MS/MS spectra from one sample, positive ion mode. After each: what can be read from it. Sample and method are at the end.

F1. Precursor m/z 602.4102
> 103.0756 -> 100 <C5H11O2+>
> 602.4100 -> 74 <precursor>
> 147.1013 -> 32 <C7H15O3+>
> 245.1855 -> 31
> 114.0915 -> 24
> 89.0611 -> 21 <C4H9O2+>
> 219.0762 -> 16
> 217.1068 -> 13 <C10H17O5+>
> 155.0701 -> 12
> 133.0859 -> 11 <C6H13O3+>
Ion formula probably C28H60NO12+. A better scan would help confirm this. Retention 236 s.

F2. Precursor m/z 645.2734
> 155.0699 -> 100
> 149.0707 -> 98
> 219.0759 -> 96
> 217.1066 -> 77
> 193.0968 -> 61
> 365.1698 -> 59
> 259.1071 -> 45
> 173.0806 -> 43
> 103.0756 -> 31 <C5H11O2+>
> 111.0441 -> 29 <C6H7O2+>
Ion formula probably C28H46NaO15+. Another ion of the same compound would help confirm this. Retention 237 s.

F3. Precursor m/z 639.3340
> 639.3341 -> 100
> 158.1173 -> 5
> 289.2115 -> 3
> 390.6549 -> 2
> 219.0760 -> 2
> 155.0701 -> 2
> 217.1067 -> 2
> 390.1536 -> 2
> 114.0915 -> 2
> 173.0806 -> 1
Ion formula C28H56KO13+; adduct and structure open. Another ion of the same compound would help confirm this. Retention 237 s.

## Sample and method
Species: Homo sapiens
Instrument: Q Exactive
Study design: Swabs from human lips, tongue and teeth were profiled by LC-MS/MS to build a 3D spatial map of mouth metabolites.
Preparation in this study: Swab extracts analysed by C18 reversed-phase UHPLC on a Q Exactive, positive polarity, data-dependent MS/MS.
Material: mouth swab
Method: C18 RP-UHPLC, Q Exactive, positive mode
Data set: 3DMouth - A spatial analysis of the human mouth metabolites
